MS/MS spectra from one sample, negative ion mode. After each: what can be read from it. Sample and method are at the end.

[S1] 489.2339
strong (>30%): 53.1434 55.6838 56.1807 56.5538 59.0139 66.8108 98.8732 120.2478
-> Best ion formula, uncertain: C23H37O11-. This ion alone may not settle the call. Much of the strong signal is not assigned to this ion. The spectrum may be mixed. Retention time: 1.5 min. Collision energy 30.

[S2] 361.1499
strong (>30%): 59.0138 [C2H3O2-]
medium (5-30%): 87.0089 [C3H3O3-] 97.0657 [C6H9O-] 191.2312 225.8378
-> Best ion formula, uncertain: C16H25O9-. The spectrum may be mixed. Retention time: 1.5 min. Collision energy 30.

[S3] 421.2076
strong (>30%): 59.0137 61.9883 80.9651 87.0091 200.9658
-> Best ion formula, uncertain: C19H33O10-. This ion alone may not settle the call. The spectrum may be mixed. Retention time: 1.5 min. Collision energy 30.

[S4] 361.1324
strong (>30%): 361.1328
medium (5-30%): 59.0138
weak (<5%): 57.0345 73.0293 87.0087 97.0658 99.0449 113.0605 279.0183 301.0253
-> Tentative formulas, best first: C16H25O7S- (score 0.85, explains 84%). The first would be C16H26O7S as [M-H]-. Under C16H25O7S-: peaks explained: 113.0605 C6H9O2-, 99.0449 C5H7O2-, 97.0658 C6H9O-, 87.0087 C3H3O3-, 73.0293 C3H5O2-, 59.0138 C2H3O2-, 57.0345 C3H5O-. Retention time: 1.6 min. Collision energy 30.

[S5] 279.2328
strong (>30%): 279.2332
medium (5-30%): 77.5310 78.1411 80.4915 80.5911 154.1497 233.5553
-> The ion is C18H31O2-. This scan alone may not settle the call. Retention time: 1.6 min. Collision energy 30.

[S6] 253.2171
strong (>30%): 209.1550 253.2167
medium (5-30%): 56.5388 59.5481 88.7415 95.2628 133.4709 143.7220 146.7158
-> The ion is C16H29O2-. This scan alone may not settle the call. The spectrum may be mixed. Retention time: 1.6 min. Collision energy 30.

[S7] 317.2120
strong (>30%): 59.0138 [C2H3O2-] 87.0090 [C3H3O3-] 99.0453 [C5H7O2-] 217.0730 235.9746
medium (5-30%): 57.0346 [C3H5O-] 113.0605 [C6H9O2-] 143.0718 [C7H11O3-] 234.9766 257.1050
-> Best ion formula, uncertain: C20H29O3-. The spectrum may be mixed. Retention time: 1.6 min. Collision energy 30.

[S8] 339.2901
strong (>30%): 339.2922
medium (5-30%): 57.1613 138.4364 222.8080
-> Best ion formula, uncertain: C21H39O3-. This scan alone may not settle the call. The spectrum may be mixed. Retention time: 1.6 min. Collision energy 30.

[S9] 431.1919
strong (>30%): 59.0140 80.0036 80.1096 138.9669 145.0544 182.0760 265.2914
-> Best ion formula, uncertain: C20H31O10-. This scan alone may not settle the call. Much of the strong signal is not assigned to this ion. The spectrum may be mixed. Retention time: 1.6 min. Collision energy 30.

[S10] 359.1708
strong (>30%): 59.0138 [C2H3O2-]
medium (5-30%): 57.2735 59.1225 64.3338 71.1381 87.0086 [C3H3O3-] 100.1289 106.3942 131.2219
-> The ion is C17H27O8-. The spectrum may be mixed. Retention time: 1.6 min. Collision energy 30.

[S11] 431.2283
strong (>30%): 59.0139 [C2H3O2-] 87.0090 [C3H3O3-]
medium (5-30%): 77.1675 117.1971
-> Best ion formula, uncertain: C21H35O9-. Retention time: 1.6 min. Collision energy 30.

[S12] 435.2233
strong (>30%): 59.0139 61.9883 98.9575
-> Best ion formula, uncertain: C20H35O10-. This scan alone may not settle the call. Much of the strong signal is not assigned to this ion. The spectrum may be mixed. Retention time: 1.6 min. Collision energy 30.

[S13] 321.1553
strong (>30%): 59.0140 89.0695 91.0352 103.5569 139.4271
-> Best ion formula, uncertain: C14H25O8-. Much of the strong signal is not assigned to this ion. Retention time: 1.6 min. Collision energy 30.

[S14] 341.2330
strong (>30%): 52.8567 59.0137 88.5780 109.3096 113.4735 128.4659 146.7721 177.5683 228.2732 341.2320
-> The ion is C19H33O5-. This scan alone may not settle the call. Much of the strong signal is not assigned to this ion. The spectrum may be mixed. Retention time: 1.6 min. Collision energy 30.

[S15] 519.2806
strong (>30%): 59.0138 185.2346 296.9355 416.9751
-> Best ion formula, uncertain: C25H43O11-. This ion alone may not settle the call. Much of the strong signal is not assigned to this ion. The spectrum may be mixed. Retention time: 1.6 min. Collision energy 30.

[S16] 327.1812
strong (>30%): 59.0137 [C2H3O2-] 97.0653 [C6H9O-] 299.7381
-> Best ion formula, uncertain: C17H27O6-. The spectrum may be mixed. Retention time: 1.6 min. Collision energy 30.

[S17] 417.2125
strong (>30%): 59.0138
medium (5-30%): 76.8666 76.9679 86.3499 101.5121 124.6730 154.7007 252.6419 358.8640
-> The ion is C20H33O9-. This scan alone may not settle the call. Much of the strong signal is not assigned to this ion. The spectrum may be mixed. Retention time: 1.6 min. Collision energy 30.

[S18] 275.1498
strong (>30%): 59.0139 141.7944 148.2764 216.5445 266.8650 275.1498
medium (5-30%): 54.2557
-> The ion is C13H23O6-. This scan alone may not settle the call. Retention time: 1.6 min. Collision energy 30.

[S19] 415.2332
strong (>30%): 59.0139 [C2H3O2-] 87.0088 [C3H3O3-]
medium (5-30%): 78.0907 79.8772 104.8929 148.8328 353.3252
-> Best ion formula, uncertain: C21H35O8-. The spectrum may be mixed. Retention time: 1.6 min. Collision energy 30.

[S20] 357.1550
strong (>30%): 59.0138 [C2H3O2-] 87.0088 [C3H3O3-]
medium (5-30%): 117.8523 201.0075
-> Best ion formula, uncertain: C17H25O8-. The spectrum may be mixed. Retention time: 1.6 min. Collision energy 30.

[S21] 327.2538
strong (>30%): 59.0139 [C2H3O2-] 327.2548 [C19H35O4- precursor]
medium (5-30%): 53.9648 57.0348 [C3H5O-] 77.0734 113.0609 [C6H9O2-] 164.8558
-> Best ion formula, uncertain: C19H35O4-. The spectrum may be mixed. Retention time: 1.6 min. Collision energy 30.

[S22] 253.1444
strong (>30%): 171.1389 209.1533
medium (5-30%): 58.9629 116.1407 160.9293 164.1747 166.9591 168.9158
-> Best ion formula, uncertain: C14H21O4-. The spectrum may be mixed. Retention time: 1.6 min. Collision energy 30.

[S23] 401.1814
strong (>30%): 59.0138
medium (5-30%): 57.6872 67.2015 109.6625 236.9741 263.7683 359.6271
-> Best ion formula, uncertain: C19H29O9-. This scan alone may not settle the call. Much of the strong signal is not assigned to this ion. The spectrum may be mixed. Retention time: 1.6 min. Collision energy 30.

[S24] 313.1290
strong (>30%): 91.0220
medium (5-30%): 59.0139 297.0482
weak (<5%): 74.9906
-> Best ion formula, uncertain: C15H21O7-. This scan alone may not settle the call. Much of the strong signal is not assigned to this ion. The spectrum may be mixed. Retention time: 1.6 min. Collision energy 30.

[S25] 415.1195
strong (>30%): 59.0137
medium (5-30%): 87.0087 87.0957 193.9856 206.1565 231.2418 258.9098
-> Not annotated. The spectrum may be mixed. Retention time: 1.6 min. Collision energy 30.

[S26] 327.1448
strong (>30%): 59.0138 [C2H3O2-]
medium (5-30%): 91.9140 113.0613 [C6H9O2-] 141.0724 262.9560
-> Best ion formula, uncertain: C16H23O7-. The spectrum may be mixed. Retention time: 1.6 min. Collision energy 30.

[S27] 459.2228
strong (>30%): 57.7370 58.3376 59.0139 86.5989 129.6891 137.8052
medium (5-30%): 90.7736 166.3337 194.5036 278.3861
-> The ion is C22H35O10-. This scan alone may not settle the call. Much of the strong signal is not assigned to this ion. The spectrum may be mixed. Retention time: 1.6 min. Collision energy 30.

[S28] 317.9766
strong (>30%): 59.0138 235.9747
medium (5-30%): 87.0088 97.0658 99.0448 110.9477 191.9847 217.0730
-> Reads as salt cluster ion (C6H11NO8PNaK-). This scan alone may not settle the call. The spectrum may be mixed. Retention time: 1.6 min. Collision energy 30.

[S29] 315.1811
strong (>30%): 59.0138 [C2H3O2-] 91.0222
medium (5-30%): 57.0346 [C3H5O-] 91.0688 297.2436 304.8866
-> Best ion formula, uncertain: C16H27O6-. The spectrum may be mixed. Retention time: 1.6 min. Collision energy 30.

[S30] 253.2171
strong (>30%): 171.1392 [C10H19O2-] 209.1546 [C13H21O2-] 253.2172 [C16H29O2- precursor]
medium (5-30%): 82.9666
-> Ion C16H29O2-, likely [M-H]- of C16H30O2; structure open. The spectrum may be mixed. Retention time: 1.7 min. Collision energy 30.

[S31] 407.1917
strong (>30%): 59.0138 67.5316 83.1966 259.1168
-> Best ion formula, uncertain: C18H31O10-. This scan alone may not settle the call. Retention time: 1.7 min. Collision energy 30.

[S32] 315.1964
strong (>30%): 59.0139 [C2H3O2-]
medium (5-30%): 87.0089 [C3H3O3-] 91.0220 250.1263 263.1923
-> Ion C20H27O3-, likely [M-H]- of C20H28O3; structure open. This scan alone may not settle the call. The spectrum may be mixed. Retention time: 1.7 min. Collision energy 30.

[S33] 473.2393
strong (>30%): 59.0138 [C2H3O2-]
medium (5-30%): 64.2700 87.0089 [C3H3O3-] 138.2713 138.7515 211.2997
-> Best ion formula, uncertain: C23H37O10-. This ion alone may not settle the call. The spectrum may be mixed. Retention time: 1.7 min. Collision energy 30.

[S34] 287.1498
strong (>30%): 59.0137 [C2H3O2-]
medium (5-30%): 62.0395 83.9881 87.0089 [C3H3O3-] 127.0767 [C7H11O2-] 175.9195 203.9730
-> The ion is C14H23O6-. This scan alone may not settle the call. The spectrum may be mixed. Retention time: 1.7 min. Collision energy 30.

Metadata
Organism: Caenorhabditis elegans
Acquired on: Thermo Orbitrap ID-X Tribrid
Study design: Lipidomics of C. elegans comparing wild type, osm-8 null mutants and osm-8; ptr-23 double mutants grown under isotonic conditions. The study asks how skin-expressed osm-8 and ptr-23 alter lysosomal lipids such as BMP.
Run details: material: whole worms (day 1 adults); time: day 1 adult; genotype: wild type; method: negative mode lipidomics, C18; medium: NGM plates with OP50, 51 mM NaCl
Dataset: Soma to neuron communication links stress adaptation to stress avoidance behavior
